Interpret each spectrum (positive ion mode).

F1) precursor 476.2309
221.080 [100.0] = C12H13O4+
222.084 [17.8]
177.054 [12.6] = C10H9O3+
417.151 [7.6] = C22H25O8+ (C3H9N lost)
145.026 [5.7]
159.090 [3.8]
128.068 [3.3]
129.066 [3.2]
223.087 [3.1]
473.201 [3.1]
201.121 [2.6]
156.075 [2.6]
239.034 [2.5]
104.052 [2.3]
70.065 [2.3]
86.096 [2.2]
175.121 [2.2]
181.098 [2.2]
235.139 [2.1]
84.080 [2.0]
173.053 [2.0]
352.195 [2.0]
Annotation?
Tentative composition C25H34NO8+. Retention 3.0 min.

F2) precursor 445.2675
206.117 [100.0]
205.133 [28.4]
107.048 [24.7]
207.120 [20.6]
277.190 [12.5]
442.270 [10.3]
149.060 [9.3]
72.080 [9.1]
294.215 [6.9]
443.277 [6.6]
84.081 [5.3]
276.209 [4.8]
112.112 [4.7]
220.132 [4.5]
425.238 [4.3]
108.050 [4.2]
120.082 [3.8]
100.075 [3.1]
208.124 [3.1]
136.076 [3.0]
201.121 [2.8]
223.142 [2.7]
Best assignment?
Low-mass fragments fit 84.081 C5H10N+, 72.080 C4H10N+. No formula scored well. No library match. Retention 3.1 min.

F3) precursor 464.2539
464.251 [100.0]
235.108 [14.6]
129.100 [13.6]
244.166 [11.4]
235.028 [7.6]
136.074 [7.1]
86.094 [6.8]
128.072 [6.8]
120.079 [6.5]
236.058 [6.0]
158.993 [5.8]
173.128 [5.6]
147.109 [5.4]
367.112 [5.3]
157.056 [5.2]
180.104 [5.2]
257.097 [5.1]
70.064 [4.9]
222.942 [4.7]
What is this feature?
Ion formula C25H35N3NaO4+; adduct and structure open. This ion alone may not settle the call. Retention 3.1 min.

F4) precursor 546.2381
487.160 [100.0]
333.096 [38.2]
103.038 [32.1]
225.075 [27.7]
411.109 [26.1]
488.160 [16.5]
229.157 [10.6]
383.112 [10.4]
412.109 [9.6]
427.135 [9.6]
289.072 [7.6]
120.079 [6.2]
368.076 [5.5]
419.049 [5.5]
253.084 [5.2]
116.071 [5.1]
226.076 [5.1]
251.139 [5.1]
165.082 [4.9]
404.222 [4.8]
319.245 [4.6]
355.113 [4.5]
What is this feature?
Mass differences fit C3H9N to 487.160. Low-mass fragments fit 116.071 C5H10NO2+, 103.038 C4H7O3+. No formula scored well. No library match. Retention 3.4 min.

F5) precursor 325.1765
164.069 [100.0] = C9H10NO2+ (C7H15NO3 lost)
136.075 [82.1] = C8H10NO+ (C8H15NO4 lost)
165.073 [11.0]
182.082 [8.2]
137.076 [6.9]
226.906 [3.3]
126.093 [2.8]
83.082 [2.6]
122.057 [2.5]
137.057 [2.4]
150.090 [2.1]
Best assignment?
Tentative composition C16H25N2O5+. This spectrum alone may not be enough to confirm it. Retention 3.5 min.

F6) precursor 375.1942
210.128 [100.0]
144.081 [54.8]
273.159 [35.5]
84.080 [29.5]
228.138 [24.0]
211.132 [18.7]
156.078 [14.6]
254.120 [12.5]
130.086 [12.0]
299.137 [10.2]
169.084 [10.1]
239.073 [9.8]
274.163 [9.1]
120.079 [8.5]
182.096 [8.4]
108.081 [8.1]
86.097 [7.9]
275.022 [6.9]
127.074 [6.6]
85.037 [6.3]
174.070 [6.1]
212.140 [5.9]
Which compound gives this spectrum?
Low-mass fragments fit 144.081 C10H10N+, 130.086 C6H12NO2+, 120.079 C8H10N+, 84.080 C5H10N+. Possible markers: 84.080 (lysine or pipecolate immonium). No formula scored well. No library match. Retention 3.5 min.

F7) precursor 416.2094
207.064 [100.0] = C11H11O4+
165.054 [86.1] = C9H9O3+
251.089 [40.1] = C13H15O5+ (C10H15NO lost)
121.027 [31.8] = C7H5O2+
357.132 [28.5] = C20H21O6+ (C3H9N lost)
107.048 [27.0] = C7H7O+
211.074 [17.0] = C14H11O2+
208.069 [10.0]
166.057 [7.7]
192.041 [6.4]
271.095 [6.3] = C16H15O4+ (C7H15NO2 lost)
73.028 [5.5] = C3H5O2+
239.070 [5.4] = C15H11O3+ (C8H19NO3 lost)
358.136 [5.4]
252.094 [5.4]
167.069 [4.2] = C9H11O3+
256.072 [4.2]
122.031 [3.7]
108.054 [3.5]
120.079 [3.0]
210.065 [2.9]
183.081 [2.8]
Annotation?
Tentative composition C23H30NO6+. Retention 3.6 min.

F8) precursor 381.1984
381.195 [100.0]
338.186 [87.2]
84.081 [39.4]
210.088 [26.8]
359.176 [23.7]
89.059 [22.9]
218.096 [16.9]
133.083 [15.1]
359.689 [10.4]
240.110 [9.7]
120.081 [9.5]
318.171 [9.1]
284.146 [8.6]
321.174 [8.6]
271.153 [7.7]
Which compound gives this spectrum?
Mass differences fit HNCO to 338.186. Low-mass fragments fit 120.081 C8H10N+, 89.059 C4H9O2+, 84.081 C5H10N+. Possible markers: 89.059 (polyethylene glycol unit), 84.081 (lysine or pipecolate immonium). No formula scored well. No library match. Retention 3.6 min.

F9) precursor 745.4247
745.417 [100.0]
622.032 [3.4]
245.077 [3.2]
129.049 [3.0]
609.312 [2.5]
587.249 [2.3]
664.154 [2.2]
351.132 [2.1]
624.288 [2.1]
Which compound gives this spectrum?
Tentative composition C32H66NaO17+. This ion alone may not settle the call. Retention 3.6 min.

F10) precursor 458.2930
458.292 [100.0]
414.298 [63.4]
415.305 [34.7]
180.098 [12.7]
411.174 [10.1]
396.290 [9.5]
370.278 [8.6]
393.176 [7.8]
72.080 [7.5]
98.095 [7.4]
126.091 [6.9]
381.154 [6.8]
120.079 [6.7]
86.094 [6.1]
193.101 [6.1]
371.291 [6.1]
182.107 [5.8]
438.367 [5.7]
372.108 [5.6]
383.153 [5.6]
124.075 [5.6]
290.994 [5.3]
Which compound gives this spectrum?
Mass differences fit CO2 to 414.298. Low-mass fragments fit 126.091 C7H12NO+, 98.095 C6H12N+, 72.080 C4H10N+. No formula scored well. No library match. Retention 3.8 min.

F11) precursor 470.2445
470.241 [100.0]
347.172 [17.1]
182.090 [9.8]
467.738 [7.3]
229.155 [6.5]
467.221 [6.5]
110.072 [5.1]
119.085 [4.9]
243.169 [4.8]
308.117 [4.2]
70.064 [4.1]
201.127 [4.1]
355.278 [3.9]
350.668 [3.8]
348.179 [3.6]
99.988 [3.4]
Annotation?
Low-mass fragments fit 119.085 C9H11+, 70.064 C4H8N+. Possible markers: 70.064 (proline immonium). No formula scored well. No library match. Retention 3.8 min.

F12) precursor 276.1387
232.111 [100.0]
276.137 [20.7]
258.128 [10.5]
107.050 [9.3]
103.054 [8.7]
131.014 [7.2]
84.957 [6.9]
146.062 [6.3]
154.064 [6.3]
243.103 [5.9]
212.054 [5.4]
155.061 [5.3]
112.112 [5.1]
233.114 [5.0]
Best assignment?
Ranked ion formulas (unconfirmed): C19H18NO+, score 0.85; C11H22N3O3S+, score 0.14. The first would be C19H17NO as [M+H]+. Assuming C19H18NO+: assigned ions: 232.111 C17H14N+, 154.064 C11H8N+, 103.054 C8H7+. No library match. Retention 3.9 min.

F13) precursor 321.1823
108.080 [100.0] = C7H10N+
136.074 [69.6] = C8H10NO+ (C9H15NO3 lost)
150.090 [47.6] = C9H12NO+ (C8H13NO3 lost)
168.102 [22.4] = C9H14NO2+ (C8H11NO2 lost)
178.085 [21.5] = C10H12NO2+ (C7H13NO2 lost)
83.084 [18.7] = C6H11+
126.091 [18.2] = C7H12NO+ (C10H13NO3 lost)
196.096 [12.3] = C10H14NO3+ (C7H11NO lost)
109.083 [11.8]
107.071 [6.2]
137.077 [6.2]
148.077 [5.6]
166.085 [5.0] = C9H12NO2+ (C8H13NO2 lost)
122.096 [4.5] = C8H12N+ (C9H13NO4 lost)
169.102 [4.3]
233.167 [4.1]
151.094 [3.6]
134.097 [3.6]
103.053 [3.5]
152.994 [3.2]
110.068 [2.9]
132.078 [2.6]
Which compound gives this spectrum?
Ion C17H25N2O4+, likely [M+H]+ of C17H24N2O4; structure open. Retention 3.9 min.

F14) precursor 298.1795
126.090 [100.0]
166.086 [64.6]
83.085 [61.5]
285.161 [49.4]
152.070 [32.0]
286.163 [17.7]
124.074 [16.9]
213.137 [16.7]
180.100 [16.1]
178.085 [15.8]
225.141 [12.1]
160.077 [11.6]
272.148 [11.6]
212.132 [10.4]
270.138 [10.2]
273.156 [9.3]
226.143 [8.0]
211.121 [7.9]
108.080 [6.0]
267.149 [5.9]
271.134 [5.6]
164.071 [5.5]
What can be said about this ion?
Low-mass fragments fit 166.086 C9H12NO2+, 152.070 C8H10NO2+, 108.080 C7H10N+, 83.085 C6H11+. No formula scored well. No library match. Retention 4.1 min.

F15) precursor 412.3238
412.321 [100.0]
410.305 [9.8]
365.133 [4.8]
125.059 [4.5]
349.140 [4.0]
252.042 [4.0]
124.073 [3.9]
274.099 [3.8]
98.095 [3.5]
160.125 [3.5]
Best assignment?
Tentative composition C27H42NO2+. Retention 4.2 min.

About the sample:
Source: Homo sapiens
Acquired on: maXis
Preparation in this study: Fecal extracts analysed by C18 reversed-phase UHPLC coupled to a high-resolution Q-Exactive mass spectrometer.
Material: feces
Clinical group: ulcerative colitis
Dataset: IBD Severity Part 2 Human Samples
